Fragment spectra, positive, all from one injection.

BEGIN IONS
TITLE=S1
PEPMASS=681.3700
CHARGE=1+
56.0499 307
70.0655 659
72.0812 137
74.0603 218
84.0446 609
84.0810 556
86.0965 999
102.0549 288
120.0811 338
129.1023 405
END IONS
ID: Fragments with one fitting formula: 129.1023 C6H13N2O+, 120.0811 C8H10N+, 102.0549 C4H8NO2+, 86.0965 C5H12N+, 84.0810 C5H10N+, 84.0446 C4H6NO+, 74.0603 C3H8NO+, 72.0812 C4H10N+, 70.0655 C4H8N+, 56.0499 C3H6N+. No formula scored well. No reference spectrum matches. It comes off at 5.3 min.

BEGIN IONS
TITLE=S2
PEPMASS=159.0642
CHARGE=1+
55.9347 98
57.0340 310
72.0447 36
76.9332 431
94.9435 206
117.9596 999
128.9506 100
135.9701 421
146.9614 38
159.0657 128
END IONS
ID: Likely formula C7H10O4 ([M+H]+, ion C7H11O4+). Some main peaks are unassigned, so the spectrum may be mixed. It comes off at 5.7 min.

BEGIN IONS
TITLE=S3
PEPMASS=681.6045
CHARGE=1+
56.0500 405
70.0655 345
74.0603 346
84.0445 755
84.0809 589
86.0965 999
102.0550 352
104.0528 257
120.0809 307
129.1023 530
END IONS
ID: Fragments with one fitting formula: 129.1023 C6H13N2O+, 120.0809 C8H10N+, 102.0550 C4H8NO2+, 86.0965 C5H12N+, 84.0809 C5H10N+, 84.0445 C4H6NO+, 74.0603 C3H8NO+, 70.0655 C4H8N+, 56.0500 C3H6N+. No formula scored well. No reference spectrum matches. It comes off at 4.1 min.

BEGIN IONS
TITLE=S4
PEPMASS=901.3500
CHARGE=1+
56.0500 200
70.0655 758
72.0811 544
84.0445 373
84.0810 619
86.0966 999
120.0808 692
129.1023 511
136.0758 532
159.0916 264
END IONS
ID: Fragments with one fitting formula: 159.0916 C10H11N2+, 136.0758 C8H10NO+, 129.1023 C6H13N2O+, 120.0808 C8H10N+, 86.0966 C5H12N+, 84.0810 C5H10N+, 84.0445 C4H6NO+, 72.0811 C4H10N+, 70.0655 C4H8N+, 56.0500 C3H6N+. No formula scored well. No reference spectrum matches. It comes off at 5.1 min.

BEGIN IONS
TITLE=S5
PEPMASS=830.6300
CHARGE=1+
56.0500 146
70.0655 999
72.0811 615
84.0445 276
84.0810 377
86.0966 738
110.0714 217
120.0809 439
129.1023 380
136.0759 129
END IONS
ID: Fragments with one fitting formula: 136.0759 C8H10NO+, 129.1023 C6H13N2O+, 120.0809 C8H10N+, 110.0714 C5H8N3+, 86.0966 C5H12N+, 84.0810 C5H10N+, 84.0445 C4H6NO+, 72.0811 C4H10N+, 70.0655 C4H8N+, 56.0500 C3H6N+. No formula scored well. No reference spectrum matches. It comes off at 4.9 min.

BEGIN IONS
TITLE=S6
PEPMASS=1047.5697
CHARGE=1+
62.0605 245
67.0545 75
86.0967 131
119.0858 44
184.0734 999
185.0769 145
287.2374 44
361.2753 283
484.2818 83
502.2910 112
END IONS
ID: Fragments with one fitting formula: 86.0967 C5H12N+, 67.0545 C5H7+, 62.0605 C2H8NO+. No formula scored well. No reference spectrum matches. It comes off at 6.0 min.

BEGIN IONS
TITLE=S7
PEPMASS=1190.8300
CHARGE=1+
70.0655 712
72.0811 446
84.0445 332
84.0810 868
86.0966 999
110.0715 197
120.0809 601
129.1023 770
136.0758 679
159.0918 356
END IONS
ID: Fragments with one fitting formula: 159.0918 C10H11N2+, 136.0758 C8H10NO+, 129.1023 C6H13N2O+, 120.0809 C8H10N+, 110.0715 C5H8N3+, 86.0966 C5H12N+, 84.0810 C5H10N+, 84.0445 C4H6NO+, 72.0811 C4H10N+, 70.0655 C4H8N+. No formula scored well. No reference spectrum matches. It comes off at 4.7 min.

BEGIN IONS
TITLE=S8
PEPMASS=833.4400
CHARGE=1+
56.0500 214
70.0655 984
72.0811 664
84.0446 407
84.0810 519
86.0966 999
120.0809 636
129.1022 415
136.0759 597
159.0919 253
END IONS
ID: Fragments with one fitting formula: 159.0919 C10H11N2+, 136.0759 C8H10NO+, 120.0809 C8H10N+, 86.0966 C5H12N+, 84.0810 C5H10N+, 84.0446 C4H6NO+, 72.0811 C4H10N+, 70.0655 C4H8N+, 56.0500 C3H6N+. No formula scored well. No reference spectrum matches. It comes off at 4.9 min.

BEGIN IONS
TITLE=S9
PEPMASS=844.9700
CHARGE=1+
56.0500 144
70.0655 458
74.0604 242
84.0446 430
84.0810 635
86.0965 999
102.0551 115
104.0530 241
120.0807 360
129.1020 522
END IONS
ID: Fragments with one fitting formula: 120.0807 C8H10N+, 102.0551 C4H8NO2+, 86.0965 C5H12N+, 84.0810 C5H10N+, 84.0446 C4H6NO+, 74.0604 C3H8NO+, 70.0655 C4H8N+, 56.0500 C3H6N+. No formula scored well. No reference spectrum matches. It comes off at 12.0 min.

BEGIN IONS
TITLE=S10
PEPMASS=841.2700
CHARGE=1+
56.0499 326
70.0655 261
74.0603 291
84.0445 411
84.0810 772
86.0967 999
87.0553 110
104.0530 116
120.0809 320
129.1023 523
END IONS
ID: Fragments with one fitting formula: 129.1023 C6H13N2O+, 120.0809 C8H10N+, 87.0553 C3H7N2O+, 86.0967 C5H12N+, 84.0810 C5H10N+, 84.0445 C4H6NO+, 74.0603 C3H8NO+, 70.0655 C4H8N+, 56.0499 C3H6N+. No formula scored well. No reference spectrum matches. It comes off at 12.1 min.

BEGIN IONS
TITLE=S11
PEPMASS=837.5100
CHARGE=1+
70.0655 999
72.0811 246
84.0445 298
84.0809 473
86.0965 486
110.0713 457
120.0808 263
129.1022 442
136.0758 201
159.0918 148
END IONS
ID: Fragments with one fitting formula: 159.0918 C10H11N2+, 136.0758 C8H10NO+, 129.1022 C6H13N2O+, 120.0808 C8H10N+, 110.0713 C5H8N3+, 86.0965 C5H12N+, 84.0809 C5H10N+, 84.0445 C4H6NO+, 72.0811 C4H10N+, 70.0655 C4H8N+. No formula scored well. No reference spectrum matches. It comes off at 4.5 min.

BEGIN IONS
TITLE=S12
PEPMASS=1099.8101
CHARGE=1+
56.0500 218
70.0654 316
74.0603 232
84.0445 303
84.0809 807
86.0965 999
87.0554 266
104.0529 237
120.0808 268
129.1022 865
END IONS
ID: Fragments with one fitting formula: 129.1022 C6H13N2O+, 120.0808 C8H10N+, 87.0554 C3H7N2O+, 86.0965 C5H12N+, 84.0809 C5H10N+, 84.0445 C4H6NO+, 74.0603 C3H8NO+, 70.0654 C4H8N+, 56.0500 C3H6N+. No formula scored well. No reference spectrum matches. It comes off at 4.0 min.

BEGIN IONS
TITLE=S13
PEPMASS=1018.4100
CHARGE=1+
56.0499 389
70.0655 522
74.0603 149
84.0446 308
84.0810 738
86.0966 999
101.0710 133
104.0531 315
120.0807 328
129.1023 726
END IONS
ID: Fragments with one fitting formula: 129.1023 C6H13N2O+, 120.0807 C8H10N+, 101.0710 C4H9N2O+, 86.0966 C5H12N+, 84.0810 C5H10N+, 84.0446 C4H6NO+, 74.0603 C3H8NO+, 70.0655 C4H8N+, 56.0499 C3H6N+. No formula scored well. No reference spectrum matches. It comes off at 4.1 min.

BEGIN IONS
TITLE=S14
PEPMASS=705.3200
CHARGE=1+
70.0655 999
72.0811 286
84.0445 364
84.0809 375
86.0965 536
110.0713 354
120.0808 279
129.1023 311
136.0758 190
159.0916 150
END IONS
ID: Fragments with one fitting formula: 159.0916 C10H11N2+, 136.0758 C8H10NO+, 129.1023 C6H13N2O+, 120.0808 C8H10N+, 110.0713 C5H8N3+, 86.0965 C5H12N+, 84.0809 C5H10N+, 84.0445 C4H6NO+, 72.0811 C4H10N+, 70.0655 C4H8N+. Ranked ion formulas (unconfirmed): C30H49N4O15+ (score 0.11, explains 98%). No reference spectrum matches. It comes off at 4.4 min.

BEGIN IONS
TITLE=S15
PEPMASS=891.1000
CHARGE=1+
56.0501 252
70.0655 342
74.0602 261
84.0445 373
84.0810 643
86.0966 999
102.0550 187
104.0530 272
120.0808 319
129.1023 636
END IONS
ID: Fragments with one fitting formula: 129.1023 C6H13N2O+, 120.0808 C8H10N+, 102.0550 C4H8NO2+, 86.0966 C5H12N+, 84.0810 C5H10N+, 84.0445 C4H6NO+, 74.0602 C3H8NO+, 70.0655 C4H8N+, 56.0501 C3H6N+. No formula scored well. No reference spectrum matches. It comes off at 4.1 min.

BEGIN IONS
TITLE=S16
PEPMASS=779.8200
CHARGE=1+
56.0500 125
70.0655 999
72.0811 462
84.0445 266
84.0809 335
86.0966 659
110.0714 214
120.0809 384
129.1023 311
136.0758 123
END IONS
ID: Fragments with one fitting formula: 136.0758 C8H10NO+, 129.1023 C6H13N2O+, 120.0809 C8H10N+, 110.0714 C5H8N3+, 86.0966 C5H12N+, 84.0809 C5H10N+, 84.0445 C4H6NO+, 72.0811 C4H10N+, 70.0655 C4H8N+, 56.0500 C3H6N+. No formula scored well. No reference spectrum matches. It comes off at 5.0 min.

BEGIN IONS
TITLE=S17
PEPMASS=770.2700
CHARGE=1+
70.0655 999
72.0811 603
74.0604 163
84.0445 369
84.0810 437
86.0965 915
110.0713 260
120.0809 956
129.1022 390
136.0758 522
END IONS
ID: Fragments with one fitting formula: 136.0758 C8H10NO+, 129.1022 C6H13N2O+, 120.0809 C8H10N+, 110.0713 C5H8N3+, 86.0965 C5H12N+, 84.0810 C5H10N+, 84.0445 C4H6NO+, 74.0604 C3H8NO+, 72.0811 C4H10N+, 70.0655 C4H8N+. No formula scored well. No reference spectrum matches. It comes off at 5.0 min.

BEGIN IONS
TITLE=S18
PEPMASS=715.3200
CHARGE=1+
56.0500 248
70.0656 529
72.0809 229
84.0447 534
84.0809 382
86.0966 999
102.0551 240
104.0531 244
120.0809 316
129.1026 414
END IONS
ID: Fragments with one fitting formula: 129.1026 C6H13N2O+, 120.0809 C8H10N+, 102.0551 C4H8NO2+, 86.0966 C5H12N+, 84.0809 C5H10N+, 84.0447 C4H6NO+, 72.0809 C4H10N+, 70.0656 C4H8N+, 56.0500 C3H6N+. No formula scored well. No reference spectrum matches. It comes off at 5.8 min.

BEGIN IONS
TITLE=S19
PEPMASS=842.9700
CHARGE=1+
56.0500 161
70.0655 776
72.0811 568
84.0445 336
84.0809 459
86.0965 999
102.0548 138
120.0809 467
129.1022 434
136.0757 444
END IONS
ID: Fragments with one fitting formula: 136.0757 C8H10NO+, 129.1022 C6H13N2O+, 120.0809 C8H10N+, 102.0548 C4H8NO2+, 86.0965 C5H12N+, 84.0809 C5H10N+, 84.0445 C4H6NO+, 72.0811 C4H10N+, 70.0655 C4H8N+, 56.0500 C3H6N+. No formula scored well. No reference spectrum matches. It comes off at 4.7 min.

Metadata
Organism: Mus musculus
Instrument: Q Exactive
Method: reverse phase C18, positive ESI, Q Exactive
Extract: methanol-water (1:1)
Dataset: ABX 3D Mouse Plates 1-16
Repository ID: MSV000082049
